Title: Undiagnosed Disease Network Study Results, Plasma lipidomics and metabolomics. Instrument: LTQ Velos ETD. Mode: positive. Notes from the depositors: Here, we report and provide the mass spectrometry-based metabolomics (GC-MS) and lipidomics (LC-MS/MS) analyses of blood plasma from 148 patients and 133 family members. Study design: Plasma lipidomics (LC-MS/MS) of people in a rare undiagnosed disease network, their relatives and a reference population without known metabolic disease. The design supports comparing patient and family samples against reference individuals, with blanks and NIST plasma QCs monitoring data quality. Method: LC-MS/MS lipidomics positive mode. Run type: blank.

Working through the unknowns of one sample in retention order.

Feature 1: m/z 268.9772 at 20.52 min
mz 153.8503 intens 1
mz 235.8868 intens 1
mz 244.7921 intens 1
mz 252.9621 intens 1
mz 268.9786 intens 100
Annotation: Reads as inorganic or metal-containing ion. (p = 0.65)

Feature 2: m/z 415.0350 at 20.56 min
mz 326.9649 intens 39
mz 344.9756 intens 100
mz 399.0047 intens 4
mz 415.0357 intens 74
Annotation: Reads as inorganic or metal-containing ion. (p = 0.80)

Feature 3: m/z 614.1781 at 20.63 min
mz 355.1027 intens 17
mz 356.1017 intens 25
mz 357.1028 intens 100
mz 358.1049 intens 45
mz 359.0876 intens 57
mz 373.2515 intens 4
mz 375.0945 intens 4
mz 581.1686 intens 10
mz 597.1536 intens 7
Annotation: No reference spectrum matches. Candidate ion formulas, none certain: C29H32N3O10S+ (88% of fragment height).

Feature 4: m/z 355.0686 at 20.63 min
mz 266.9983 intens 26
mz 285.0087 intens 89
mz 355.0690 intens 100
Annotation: Reads as siloxane background ion. (p = 0.95)

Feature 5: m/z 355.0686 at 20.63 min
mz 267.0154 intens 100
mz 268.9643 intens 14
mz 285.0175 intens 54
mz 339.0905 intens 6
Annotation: Reads as siloxane background ion. A better scan would help confirm this. (p = 0.93)

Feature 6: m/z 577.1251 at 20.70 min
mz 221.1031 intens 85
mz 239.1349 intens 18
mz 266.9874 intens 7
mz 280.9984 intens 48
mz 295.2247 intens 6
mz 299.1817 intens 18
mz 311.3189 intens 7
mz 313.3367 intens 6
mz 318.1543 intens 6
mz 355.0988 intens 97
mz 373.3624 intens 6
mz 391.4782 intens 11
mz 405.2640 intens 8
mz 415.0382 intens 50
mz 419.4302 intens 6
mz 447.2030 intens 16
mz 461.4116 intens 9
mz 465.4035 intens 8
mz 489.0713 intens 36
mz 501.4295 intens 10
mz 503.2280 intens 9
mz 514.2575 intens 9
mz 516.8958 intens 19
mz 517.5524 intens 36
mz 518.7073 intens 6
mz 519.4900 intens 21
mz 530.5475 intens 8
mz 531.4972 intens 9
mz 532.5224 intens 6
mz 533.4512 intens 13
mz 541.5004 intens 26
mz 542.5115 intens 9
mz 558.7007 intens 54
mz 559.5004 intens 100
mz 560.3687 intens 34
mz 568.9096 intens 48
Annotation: Reads as siloxane background ion. A better scan would help confirm this. (p = 0.93)

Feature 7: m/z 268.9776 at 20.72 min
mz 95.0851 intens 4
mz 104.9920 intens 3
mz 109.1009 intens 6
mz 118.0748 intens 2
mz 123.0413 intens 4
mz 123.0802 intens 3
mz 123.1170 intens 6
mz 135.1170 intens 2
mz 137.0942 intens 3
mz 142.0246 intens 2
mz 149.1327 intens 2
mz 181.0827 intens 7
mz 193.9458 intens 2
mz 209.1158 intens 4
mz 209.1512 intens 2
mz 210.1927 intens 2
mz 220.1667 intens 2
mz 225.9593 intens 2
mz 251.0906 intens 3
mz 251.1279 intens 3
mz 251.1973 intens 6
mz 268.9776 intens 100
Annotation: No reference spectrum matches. Formula: undetermined. Mass differences fit C2H5NO2 to 193.9458.

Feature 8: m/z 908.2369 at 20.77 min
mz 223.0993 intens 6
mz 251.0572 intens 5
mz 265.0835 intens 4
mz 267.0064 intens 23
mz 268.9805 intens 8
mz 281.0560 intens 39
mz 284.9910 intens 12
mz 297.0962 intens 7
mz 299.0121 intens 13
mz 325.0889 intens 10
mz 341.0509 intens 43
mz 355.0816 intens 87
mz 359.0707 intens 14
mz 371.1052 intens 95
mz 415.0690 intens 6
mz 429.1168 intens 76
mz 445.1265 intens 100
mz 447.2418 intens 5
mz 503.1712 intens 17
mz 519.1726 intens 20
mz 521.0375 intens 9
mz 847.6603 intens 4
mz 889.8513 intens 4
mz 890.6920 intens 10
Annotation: Reads as siloxane background ion. A better scan would help confirm this. (p = 0.93)

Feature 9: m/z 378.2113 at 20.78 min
mz 97.0643 intens 67 = C6H9O+
mz 99.0437 intens 100 = C5H7O2+
mz 101.0593 intens 54 = C5H9O2+
mz 107.0842 intens 22
mz 111.0808 intens 23 = C7H11O+
mz 113.0596 intens 41 = C6H9O2+
mz 115.0748 intens 48 = C6H11O2+
mz 123.0796 intens 37 = C8H11O+
mz 125.0375 intens 16
mz 125.0596 intens 16 = C7H9O2+
mz 131.0699 intens 29 = C6H11O3+
mz 141.0909 intens 47 = C8H13O2+
mz 142.0984 intens 39
mz 171.8972 intens 17
mz 213.1439 intens 17
mz 233.1973 intens 16
mz 283.3353 intens 15
mz 301.2802 intens 18
mz 318.2087 intens 17
mz 351.9577 intens 16
Annotation: Ion formula probably C17H32NO8+. A better scan would help confirm this. (p = 0.68)

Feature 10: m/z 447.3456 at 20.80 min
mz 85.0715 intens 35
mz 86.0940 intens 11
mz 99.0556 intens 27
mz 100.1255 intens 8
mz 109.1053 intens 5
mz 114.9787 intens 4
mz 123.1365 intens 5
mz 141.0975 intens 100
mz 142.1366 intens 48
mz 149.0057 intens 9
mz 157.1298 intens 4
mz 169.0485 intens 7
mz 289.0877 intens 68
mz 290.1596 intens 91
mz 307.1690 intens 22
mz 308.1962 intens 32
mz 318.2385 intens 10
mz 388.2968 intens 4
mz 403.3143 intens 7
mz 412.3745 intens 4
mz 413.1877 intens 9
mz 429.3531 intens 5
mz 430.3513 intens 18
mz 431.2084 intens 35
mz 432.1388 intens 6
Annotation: Ion formula probably C28H47O4+. A better scan would help confirm this. Much of the strong signal is not assigned to this ion.

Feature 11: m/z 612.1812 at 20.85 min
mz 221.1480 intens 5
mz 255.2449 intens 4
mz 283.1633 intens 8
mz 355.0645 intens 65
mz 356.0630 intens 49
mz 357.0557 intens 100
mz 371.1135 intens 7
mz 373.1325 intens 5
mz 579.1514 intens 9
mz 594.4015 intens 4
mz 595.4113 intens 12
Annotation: Reads as siloxane background ion. A better scan would help confirm this. (p = 0.93)

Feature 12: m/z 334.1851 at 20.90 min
mz 91.0538 intens 19 = C7H7+
mz 97.0642 intens 45 = C6H9O+
mz 99.0437 intens 65 = C5H7O2+
mz 101.0593 intens 29 = C5H9O2+
mz 101.9388 intens 12
mz 109.0643 intens 19 = C7H9O+
mz 111.0812 intens 14
mz 113.0592 intens 44 = C6H9O2+
mz 115.0750 intens 40 = C6H11O2+
mz 120.0896 intens 12
mz 123.0802 intens 28 = C8H11O+
mz 125.0608 intens 18
mz 131.0705 intens 28 = C6H11O3+
mz 147.9104 intens 14
mz 157.0849 intens 15 = C8H13O3+
mz 169.0858 intens 43 = C9H13O3+
mz 193.1620 intens 14
mz 215.1272 intens 100 = C11H19O4+
mz 222.8474 intens 12
mz 241.2710 intens 40
mz 256.9493 intens 13
mz 316.1910 intens 55
mz 316.2265 intens 29
Annotation: Ion formula probably C15H28NO7+. This spectrum alone may not be enough to confirm it. (p = 0.82)

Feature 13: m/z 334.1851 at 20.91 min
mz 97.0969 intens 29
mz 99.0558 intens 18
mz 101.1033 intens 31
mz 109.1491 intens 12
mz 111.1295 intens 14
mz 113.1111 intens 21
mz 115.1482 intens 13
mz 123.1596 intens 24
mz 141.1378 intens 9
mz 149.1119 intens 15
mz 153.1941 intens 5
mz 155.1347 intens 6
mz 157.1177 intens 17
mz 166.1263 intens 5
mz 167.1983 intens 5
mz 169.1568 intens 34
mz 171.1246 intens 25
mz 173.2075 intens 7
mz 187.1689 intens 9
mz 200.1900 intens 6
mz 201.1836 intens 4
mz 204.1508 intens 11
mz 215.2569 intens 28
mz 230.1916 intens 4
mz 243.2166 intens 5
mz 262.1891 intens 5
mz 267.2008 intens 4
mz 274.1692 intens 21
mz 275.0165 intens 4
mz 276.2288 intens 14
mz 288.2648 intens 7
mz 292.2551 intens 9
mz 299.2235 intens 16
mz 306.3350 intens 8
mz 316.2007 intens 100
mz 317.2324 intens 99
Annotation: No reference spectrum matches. Formula: undetermined. Fragments with one fitting formula: 141.1378 C8H17N2+, 115.1482 C8H19+.

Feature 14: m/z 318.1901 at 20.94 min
mz 97.1303 intens 17
mz 99.0972 intens 23
mz 109.1380 intens 7
mz 113.0710 intens 7
mz 125.1029 intens 4
mz 127.1631 intens 5
mz 143.1439 intens 4
mz 155.1287 intens 5
mz 157.0518 intens 40 = C10H7NO+•
mz 169.1115 intens 8
mz 183.2360 intens 6
mz 243.2068 intens 7
mz 255.2214 intens 5
mz 258.0547 intens 7
mz 283.2125 intens 15
mz 301.1642 intens 100 = C15H25O6+ loss of NH3
Annotation: Ion formula probably C15H28NO6+. (p = 0.57)

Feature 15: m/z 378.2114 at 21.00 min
mz 95.0847 intens 38 = C7H11+
mz 97.0645 intens 100 = C6H9O+
mz 99.0435 intens 100 = C5H7O2+
mz 101.0593 intens 47 = C5H9O2+
mz 111.0798 intens 41 = C7H11O+
mz 113.0592 intens 63 = C6H9O2+
mz 115.0752 intens 85 = C6H11O2+
mz 123.0807 intens 34 = C8H11O+
mz 131.0704 intens 40 = C6H11O3+
mz 141.0641 intens 19
mz 141.0910 intens 57 = C8H13O2+
mz 142.0987 intens 29
mz 151.1097 intens 21
mz 164.1040 intens 26
mz 174.8449 intens 22
mz 182.9943 intens 25
mz 200.1375 intens 21
mz 314.8308 intens 22
mz 360.1089 intens 27
mz 360.2690 intens 40
mz 371.6821 intens 23
mz 373.4040 intens 26
Annotation: Ion formula probably C17H32NO8+. A better scan would help confirm this. (p = 0.69)

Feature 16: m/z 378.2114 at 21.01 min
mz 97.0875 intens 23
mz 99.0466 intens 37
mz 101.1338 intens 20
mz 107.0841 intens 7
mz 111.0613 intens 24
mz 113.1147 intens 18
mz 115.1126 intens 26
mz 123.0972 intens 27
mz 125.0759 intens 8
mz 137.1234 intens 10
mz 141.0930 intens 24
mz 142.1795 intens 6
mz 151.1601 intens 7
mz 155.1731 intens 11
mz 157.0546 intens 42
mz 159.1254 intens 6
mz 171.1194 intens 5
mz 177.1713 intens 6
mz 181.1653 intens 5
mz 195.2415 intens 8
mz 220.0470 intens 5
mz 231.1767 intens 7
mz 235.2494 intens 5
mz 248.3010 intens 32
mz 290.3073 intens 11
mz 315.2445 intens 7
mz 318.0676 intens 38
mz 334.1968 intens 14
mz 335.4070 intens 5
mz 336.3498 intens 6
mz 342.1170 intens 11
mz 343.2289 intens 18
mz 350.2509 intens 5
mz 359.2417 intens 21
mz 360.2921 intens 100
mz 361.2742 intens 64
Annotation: Ion formula probably C17H32NO8+. A better scan would help confirm this. Much of the strong signal is not assigned to this ion.
